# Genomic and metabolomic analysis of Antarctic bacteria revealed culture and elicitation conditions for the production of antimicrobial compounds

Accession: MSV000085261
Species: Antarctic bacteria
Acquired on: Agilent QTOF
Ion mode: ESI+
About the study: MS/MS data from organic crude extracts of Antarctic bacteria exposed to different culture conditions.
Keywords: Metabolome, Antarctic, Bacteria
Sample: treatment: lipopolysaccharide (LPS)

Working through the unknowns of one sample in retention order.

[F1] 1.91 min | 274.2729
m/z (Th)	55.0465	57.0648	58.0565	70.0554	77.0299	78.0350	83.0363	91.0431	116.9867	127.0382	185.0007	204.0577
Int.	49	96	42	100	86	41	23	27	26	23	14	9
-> Ion formula probably C16H36NO2+. A better scan would help confirm this. Some main peaks are unassigned, so the spectrum may be mixed.

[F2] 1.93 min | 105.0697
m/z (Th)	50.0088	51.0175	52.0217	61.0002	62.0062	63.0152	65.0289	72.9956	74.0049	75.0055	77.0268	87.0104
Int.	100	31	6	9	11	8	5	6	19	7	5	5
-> Ion formula C8H9+; adduct and structure open. Some main peaks are unassigned, so the spectrum may be mixed.

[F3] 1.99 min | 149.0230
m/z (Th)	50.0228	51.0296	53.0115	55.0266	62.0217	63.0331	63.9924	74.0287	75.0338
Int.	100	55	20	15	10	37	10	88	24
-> Ion formula probably C8H5O3+. Some main peaks are unassigned, so the spectrum may be mixed.

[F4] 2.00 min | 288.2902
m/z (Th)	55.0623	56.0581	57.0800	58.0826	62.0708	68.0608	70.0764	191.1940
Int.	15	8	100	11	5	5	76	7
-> Ion formula C17H38NO2+; adduct and structure open. A better scan would help confirm this. Some main peaks are unassigned, so the spectrum may be mixed.

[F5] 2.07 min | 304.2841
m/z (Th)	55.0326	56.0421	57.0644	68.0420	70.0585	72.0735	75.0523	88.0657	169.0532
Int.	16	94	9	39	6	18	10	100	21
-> Ion formula probably C17H38NO3+. Another ion of the same compound would help confirm this. Some main peaks are unassigned, so the spectrum may be mixed.

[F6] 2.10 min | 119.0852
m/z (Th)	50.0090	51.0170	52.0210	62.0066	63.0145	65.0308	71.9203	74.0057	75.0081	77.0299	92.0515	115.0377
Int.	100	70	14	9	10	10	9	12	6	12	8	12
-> Ion formula C9H11+; adduct and structure open. Some main peaks are unassigned, so the spectrum may be mixed.

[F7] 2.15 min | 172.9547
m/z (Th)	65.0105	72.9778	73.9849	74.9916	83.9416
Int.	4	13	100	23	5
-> Reads as inorganic or metal-containing ion. (p = 0.80)

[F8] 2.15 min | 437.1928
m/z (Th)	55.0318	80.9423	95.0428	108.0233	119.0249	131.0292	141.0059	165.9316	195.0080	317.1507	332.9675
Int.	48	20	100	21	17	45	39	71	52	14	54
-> Ion formula probably C24H30NaO6+. A better scan would help confirm this. Some main peaks are unassigned, so the spectrum may be mixed.

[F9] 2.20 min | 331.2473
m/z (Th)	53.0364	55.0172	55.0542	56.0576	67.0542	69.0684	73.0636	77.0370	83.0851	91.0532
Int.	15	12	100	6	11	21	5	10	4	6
ion	-	C3H3O+	C4H7+	-	C5H7+	C5H9+	C4H9O+	C6H5+	C6H11+	C7H7+
-> Ion C18H35O5+, likely [M+H]+ of C18H34O5; structure open. (p = 0.85).
Possible structures for C18H34O5 [M+H]+ (probability): 9-(9-hydroxynonoxy)-9-oxononanoic acid, O=C(O)CCCCCCCC(=O)OCCCCCCCCCO 10%; 9-(9-hydroxynonanoyloxy)nonanoic acid, O=C(O)CCCCCCCCOC(=O)CCCCCCCCO 6%; 10-(8-hydroxyoctoxy)-10-oxodecanoic acid, O=C(O)CCCCCCCCC(=O)OCCCCCCCCO 6%; O=C(O)CCCCCCC(=O)OCCCCCCCCCCO (in silico) 4%; none of these 74%

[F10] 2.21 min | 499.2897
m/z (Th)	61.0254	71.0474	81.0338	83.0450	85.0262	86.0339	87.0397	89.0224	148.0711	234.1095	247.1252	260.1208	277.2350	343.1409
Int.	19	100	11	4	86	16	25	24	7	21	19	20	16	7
ion	-	C4H7O+	C5H5O+	C3H8NaO+	C2H6NaO2+	-	-	C3H5O3+	-	-	-	-	C15H33O4+	-
-> Ion C24H44NaO9+, likely [M+Na]+ of C24H44O9; structure open. Another ion of the same compound would help confirm this. (p = 0.90)

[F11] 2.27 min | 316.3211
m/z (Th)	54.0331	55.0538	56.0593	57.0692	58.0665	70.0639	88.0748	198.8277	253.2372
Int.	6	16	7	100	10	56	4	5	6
ion	C3H4N+	C4H7+	-	C4H9+	C3H8N+	C4H8N+	C4H10NO+	-	-
-> [M+H]+ of C19H41NO2; a weak lead is 2-[2-hydroxyethyl(pentadecyl)amino]ethanol, CCCCCCCCCCCCCCCN(CCO)CCO or something close to it. Likely class: Organonitrogen compounds. (p = 0.54).
Possible structures for C19H41NO2 [M+H]+ (probability): 2-[2-hydroxyethyl(pentadecyl)amino]ethanol, CCCCCCCCCCCCCCCN(CCO)CCO 54%; none of these 46%

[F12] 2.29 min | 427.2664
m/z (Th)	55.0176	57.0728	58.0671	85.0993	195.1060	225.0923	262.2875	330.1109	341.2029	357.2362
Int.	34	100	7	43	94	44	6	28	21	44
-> Fragments with one fitting formula: 85.0993 C6H13+, 55.0176 C3H3O+. No confident formula. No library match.

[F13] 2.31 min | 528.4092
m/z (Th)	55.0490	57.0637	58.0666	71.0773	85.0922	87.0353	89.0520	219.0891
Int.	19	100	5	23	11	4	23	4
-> Ion formula probably C26H58NO9+. A better scan would help confirm this. Some main peaks are unassigned, so the spectrum may be mixed.

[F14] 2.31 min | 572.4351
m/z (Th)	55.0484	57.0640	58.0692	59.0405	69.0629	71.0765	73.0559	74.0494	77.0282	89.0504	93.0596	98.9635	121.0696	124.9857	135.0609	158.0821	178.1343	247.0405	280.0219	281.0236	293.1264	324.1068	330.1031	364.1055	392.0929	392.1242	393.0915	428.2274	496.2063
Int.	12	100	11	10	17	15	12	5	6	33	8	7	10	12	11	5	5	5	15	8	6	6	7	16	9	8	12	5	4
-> Ion formula C28H62NO10+; adduct and structure open. A better scan would help confirm this. Some main peaks are unassigned, so the spectrum may be mixed.

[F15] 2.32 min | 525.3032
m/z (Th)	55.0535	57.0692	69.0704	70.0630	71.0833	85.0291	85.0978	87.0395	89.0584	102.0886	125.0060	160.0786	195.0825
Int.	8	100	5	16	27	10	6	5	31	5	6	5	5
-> Fragments with one fitting formula: 89.0584 C4H9O2+, 85.0291 C4H5O2+, 69.0704 C5H9+, 57.0692 C4H9+, 55.0535 C4H7+. Possible markers: 89.0584 (polyethylene glycol unit). No confident formula. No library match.

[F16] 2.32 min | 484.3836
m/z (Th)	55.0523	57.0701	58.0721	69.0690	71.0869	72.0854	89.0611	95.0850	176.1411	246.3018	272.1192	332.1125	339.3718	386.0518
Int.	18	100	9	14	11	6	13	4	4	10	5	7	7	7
ion	-	C4H9+	-	C5H9+	C5H11+	-	-	C7H11+	C12H18N+	-	-	-	-	-
-> Ion C24H54NO8+, likely [M+NH4]+ of C24H50O8; structure open. Likely class: Organooxygen compounds. A better scan would help confirm this. (p = 0.89).
Possible structures for C24H50O8 [M+NH4]+ (probability): CCCCCCCCCCOCCOCCOCCOCCOCCOCCOCCO 39%; none of these 61%
